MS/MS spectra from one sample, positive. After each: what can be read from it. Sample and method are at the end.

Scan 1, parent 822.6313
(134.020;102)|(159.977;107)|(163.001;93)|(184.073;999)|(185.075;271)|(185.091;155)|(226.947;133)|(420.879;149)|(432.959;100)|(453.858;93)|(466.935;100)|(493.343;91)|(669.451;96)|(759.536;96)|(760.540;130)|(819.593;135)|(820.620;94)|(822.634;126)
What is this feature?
A weak lead: PC O-40:5, C48H88NO7P, [M+H]+. Retention 13.1 min.

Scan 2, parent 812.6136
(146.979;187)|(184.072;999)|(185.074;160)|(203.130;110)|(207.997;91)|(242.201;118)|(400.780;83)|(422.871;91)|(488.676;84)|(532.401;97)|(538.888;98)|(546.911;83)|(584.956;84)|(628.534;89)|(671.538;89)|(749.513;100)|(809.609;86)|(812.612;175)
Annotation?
Likely the lipid PC 38:3 (C46H86NO8P, [M+H]+). Estimated probability 0.74. Retention 11.0 min.
Peaks:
- m/z 203.130 C13H17NO+•
- m/z 532.401 C32H54NO5+
- m/z 671.538 C39H76O6P+ (loss of C7H11NO2)
- m/z 812.612 C46H87NO8P+ precursor

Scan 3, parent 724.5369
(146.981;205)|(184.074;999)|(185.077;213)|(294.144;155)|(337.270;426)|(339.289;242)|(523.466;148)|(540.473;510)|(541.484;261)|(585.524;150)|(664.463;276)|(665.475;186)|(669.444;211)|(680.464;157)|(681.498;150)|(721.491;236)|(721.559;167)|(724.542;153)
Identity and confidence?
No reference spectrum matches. No confident formula. Retention 8.3 min.

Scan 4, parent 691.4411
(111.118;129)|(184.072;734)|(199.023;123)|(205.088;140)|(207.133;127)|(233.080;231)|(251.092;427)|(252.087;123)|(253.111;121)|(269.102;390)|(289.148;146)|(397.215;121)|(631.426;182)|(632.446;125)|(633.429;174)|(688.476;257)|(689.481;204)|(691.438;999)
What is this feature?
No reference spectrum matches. No confident formula. Retention 10.1 min.

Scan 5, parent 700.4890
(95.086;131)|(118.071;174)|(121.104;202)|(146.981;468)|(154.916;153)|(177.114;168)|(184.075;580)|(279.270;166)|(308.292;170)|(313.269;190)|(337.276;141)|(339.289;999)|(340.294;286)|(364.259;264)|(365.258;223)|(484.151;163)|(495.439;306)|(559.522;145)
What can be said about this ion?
A weak lead: PC 28:0, C36H72NO8P, [M+Na]+. Another ion of the same compound would help confirm this. Estimated probability 0.59. Retention 9.6 min.
Peaks:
- m/z 95.086 C7H11+
- m/z 279.270 C19H35O+
- m/z 308.292 C18H39NNaO+
- m/z 559.522 C34H72O3P+ (loss of C2NNaO5)

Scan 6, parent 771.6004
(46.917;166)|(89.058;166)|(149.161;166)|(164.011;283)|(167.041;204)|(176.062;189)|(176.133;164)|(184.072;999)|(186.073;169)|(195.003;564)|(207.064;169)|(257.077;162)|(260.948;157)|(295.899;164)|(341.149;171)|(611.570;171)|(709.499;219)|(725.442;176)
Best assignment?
A weak lead: SM 38:2;O4, C43H85N2O8P, [M+H-H2O]+. Retention 11.8 min.

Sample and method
Organism or sample type: Homo sapiens
Acquired on: maXis
Preparation in this study: Sputum thawed, extracted with ethyl acetate/methanol or ethanol, diluted in methanol with ampicillin standard; UPLC Kinetex C18 column, 0.1% formic acid water/acetonitrile gradient, Bruker maXis impact qTOF.
Sample: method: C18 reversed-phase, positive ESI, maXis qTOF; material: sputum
Title: Cross Sectional CF Sputum Samples
